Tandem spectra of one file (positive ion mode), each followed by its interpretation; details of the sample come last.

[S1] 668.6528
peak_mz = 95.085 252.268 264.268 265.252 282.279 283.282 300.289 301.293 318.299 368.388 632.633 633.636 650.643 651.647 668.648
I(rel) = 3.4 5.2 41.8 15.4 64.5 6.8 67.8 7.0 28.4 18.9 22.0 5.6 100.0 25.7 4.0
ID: Probably Cer 42:0;O3, C42H85NO4, as [M+H]+. Estimated probability 0.71. RT = 25.1 min.
Assigned peaks: 252.268 C17H34N+; 264.268 C18H34N+; 265.252 C18H33O+; 282.279 C18H36NO+; 300.289 C18H38NO2+; 318.299 C18H40NO3+; 368.388 C24H50NO+; 632.633 C42H82NO2+ (2 H2O lost); 650.643 C42H84NO3+ (H2O lost); 668.648 C42H86NO4+ (precursor)

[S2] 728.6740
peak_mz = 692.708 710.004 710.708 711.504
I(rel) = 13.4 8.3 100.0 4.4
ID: Tentative composition C44H90NO6+. This scan alone may not settle the call. Some main peaks are unassigned, so the spectrum may be mixed. RT = 25.1 min

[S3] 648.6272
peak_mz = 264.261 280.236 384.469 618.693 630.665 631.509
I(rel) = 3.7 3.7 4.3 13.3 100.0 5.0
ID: Reads as inorganic or metal-containing ion. Estimated probability 0.80. RT = 25.3 min

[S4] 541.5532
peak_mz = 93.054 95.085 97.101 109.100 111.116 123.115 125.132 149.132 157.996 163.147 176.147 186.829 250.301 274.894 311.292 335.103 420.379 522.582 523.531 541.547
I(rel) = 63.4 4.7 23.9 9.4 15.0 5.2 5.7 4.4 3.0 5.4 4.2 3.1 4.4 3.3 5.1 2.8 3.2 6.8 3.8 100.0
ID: A weak lead: MG O-32:0, C35H72O3, [M+H]+. This scan alone may not settle the call. Estimated probability 0.57. RT = 25.3 min.
Assigned peaks: 93.054 C3H9O3+; 95.085 C7H11+; 97.101 C7H13+; 109.100 C8H13+; 111.116 C8H15+; 125.132 C9H17+; 149.132 C11H17+; 163.147 C12H19+

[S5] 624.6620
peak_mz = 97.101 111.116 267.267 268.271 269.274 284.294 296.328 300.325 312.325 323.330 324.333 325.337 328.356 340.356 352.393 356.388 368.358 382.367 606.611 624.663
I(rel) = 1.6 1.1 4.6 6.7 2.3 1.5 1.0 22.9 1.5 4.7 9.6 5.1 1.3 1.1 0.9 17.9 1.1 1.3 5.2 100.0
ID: Tentative composition C41H86NO2+. This scan alone may not settle the call. Estimated probability 0.79. RT = 25.3 min.
Assigned peaks: 97.101 C7H13+; 111.116 C8H15+; 267.267 C18H35O+; 284.294 C18H38NO+; 300.325 C19H42NO+; 312.325 C20H42NO+; 323.330 C22H43O+; 328.356 C21H46NO+; 340.356 C22H46NO+; 356.388 C23H50NO+; 624.663 C41H86NO2+ (precursor)

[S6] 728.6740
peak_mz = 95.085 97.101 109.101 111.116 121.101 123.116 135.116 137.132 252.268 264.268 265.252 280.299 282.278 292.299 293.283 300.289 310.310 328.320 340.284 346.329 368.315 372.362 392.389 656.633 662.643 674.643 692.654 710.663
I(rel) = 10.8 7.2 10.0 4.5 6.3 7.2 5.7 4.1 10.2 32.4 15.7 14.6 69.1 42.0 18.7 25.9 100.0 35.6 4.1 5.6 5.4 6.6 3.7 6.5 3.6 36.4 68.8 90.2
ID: A weak lead: Cer 44:0;O5, C44H89NO6, [M+H]+. Estimated probability 0.56. RT = 25.1 min.
Assigned peaks: 95.085 C7H11+; 97.101 C7H13+; 109.101 C8H13+; 111.116 C8H15+; 121.101 C9H13+; 123.116 C9H15+; 135.116 C10H15+; 137.132 C10H17+; 252.268 C17H34N+; 264.268 C18H34N+; 265.252 C18H33O+; 280.299 C19H38N+; 282.278 C18H36NO+; 292.299 C20H38N+; 293.283 C20H37O+; 300.289 C18H38NO2+; 310.310 C20H40NO+; 328.320 C20H42NO2+; 340.284 C20H38NO3+; 346.329 C20H44NO3+; 368.315 C22H42NO3+; 372.362 C26H46N+; 656.633 C44H82NO2+ (H8O4 lost); 674.643 C44H84NO3+ (3 H2O lost); 692.654 C44H86NO4+ (2 H2O lost); 710.663 C44H88NO5+ (H2O lost)

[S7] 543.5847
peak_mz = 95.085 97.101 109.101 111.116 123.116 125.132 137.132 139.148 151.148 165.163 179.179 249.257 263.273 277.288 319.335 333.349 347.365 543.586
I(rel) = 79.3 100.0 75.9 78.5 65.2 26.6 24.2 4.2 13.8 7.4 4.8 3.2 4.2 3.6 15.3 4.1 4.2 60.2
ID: Tentative composition C39H75+. Estimated probability 0.82. RT = 25.2 min.
Assigned peaks: 95.085 C7H11+; 97.101 C7H13+; 109.101 C8H13+; 111.116 C8H15+; 123.116 C9H15+; 125.132 C9H17+; 137.132 C10H17+; 139.148 C10H19+; 151.148 C11H19+; 165.163 C12H21+; 179.179 C13H23+; 263.273 C19H35+; 319.335 C23H43+; 347.365 C25H47+ (C14H28 lost); 543.586 C39H75+ (precursor)

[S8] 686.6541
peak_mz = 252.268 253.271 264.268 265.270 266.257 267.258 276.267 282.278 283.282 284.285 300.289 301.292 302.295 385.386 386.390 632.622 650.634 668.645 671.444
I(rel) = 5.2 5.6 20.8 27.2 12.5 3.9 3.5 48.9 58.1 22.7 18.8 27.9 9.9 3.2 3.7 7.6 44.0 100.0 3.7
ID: Tentative composition C42H86NO5+. The selected precursor is its M+2 isotope peak. RT = 25.1 min

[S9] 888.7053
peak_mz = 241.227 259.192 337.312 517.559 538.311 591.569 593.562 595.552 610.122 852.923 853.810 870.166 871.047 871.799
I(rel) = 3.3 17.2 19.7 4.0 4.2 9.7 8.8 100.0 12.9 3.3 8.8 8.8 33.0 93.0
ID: Tentative composition C57H94NO6+. RT = 25.1 min

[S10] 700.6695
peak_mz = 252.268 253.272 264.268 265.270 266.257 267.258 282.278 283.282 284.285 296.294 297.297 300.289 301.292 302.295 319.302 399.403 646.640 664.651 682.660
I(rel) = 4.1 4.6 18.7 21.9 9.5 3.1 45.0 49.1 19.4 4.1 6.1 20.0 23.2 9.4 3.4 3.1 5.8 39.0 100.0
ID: Tentative composition C43H88NO5+. The selected precursor is its M+2 isotope peak. RT = 25.2 min

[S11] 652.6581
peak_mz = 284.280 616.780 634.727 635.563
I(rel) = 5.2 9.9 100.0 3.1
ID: Composition C42H86NO3+; not identified further. This scan alone may not settle the call. Some main peaks are unassigned, so the spectrum may be mixed. RT = 25.3 min

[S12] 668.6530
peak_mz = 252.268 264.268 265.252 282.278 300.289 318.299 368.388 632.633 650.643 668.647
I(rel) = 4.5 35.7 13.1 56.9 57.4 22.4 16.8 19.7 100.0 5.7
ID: Probably Cer 42:0;O3, C42H85NO4, as [M+H]+. Estimated probability 0.73. RT = 25.2 min.
Assigned peaks: 252.268 C17H34N+; 264.268 C18H34N+; 265.252 C18H33O+; 282.278 C18H36NO+; 300.289 C18H38NO2+; 318.299 C18H40NO3+; 368.388 C24H50NO+; 632.633 C42H82NO2+ (2 H2O lost); 650.643 C42H84NO3+ (H2O lost); 668.647 C42H86NO4+ (precursor)

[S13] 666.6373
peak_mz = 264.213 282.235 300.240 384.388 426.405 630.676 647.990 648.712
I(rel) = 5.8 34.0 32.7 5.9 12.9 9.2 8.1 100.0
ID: Tentative composition C42H84NO4+. RT = 25.2 min

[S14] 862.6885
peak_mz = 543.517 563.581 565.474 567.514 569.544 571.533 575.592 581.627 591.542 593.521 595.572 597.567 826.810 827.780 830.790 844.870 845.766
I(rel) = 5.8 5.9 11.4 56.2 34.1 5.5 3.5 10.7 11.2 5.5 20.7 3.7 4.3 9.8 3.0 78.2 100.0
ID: Tentative composition C55H92NO6+. This scan alone may not settle the call. Some main peaks are unassigned, so the spectrum may be mixed. RT = 25.3 min

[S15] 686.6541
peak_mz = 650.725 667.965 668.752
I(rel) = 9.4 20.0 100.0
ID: Reads as inorganic or metal-containing ion. This scan alone may not settle the call. Estimated probability 0.78. RT = 25.1 min

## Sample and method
Source given for the study: soil microbial community
Instrument: LTQ Orbitrap Velos Pro
Study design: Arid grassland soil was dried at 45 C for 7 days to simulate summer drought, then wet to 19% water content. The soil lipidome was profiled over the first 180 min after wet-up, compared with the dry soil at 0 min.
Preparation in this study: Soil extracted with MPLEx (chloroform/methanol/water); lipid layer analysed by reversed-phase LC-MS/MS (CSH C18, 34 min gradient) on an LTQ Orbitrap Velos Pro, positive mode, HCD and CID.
Sample metadata: material: arid grassland soil; time: 0 min after wet-up; treatment: dry soil, no rewetting; method: LC-MS/MS positive mode, reversed-phase lipidomics
Dataset: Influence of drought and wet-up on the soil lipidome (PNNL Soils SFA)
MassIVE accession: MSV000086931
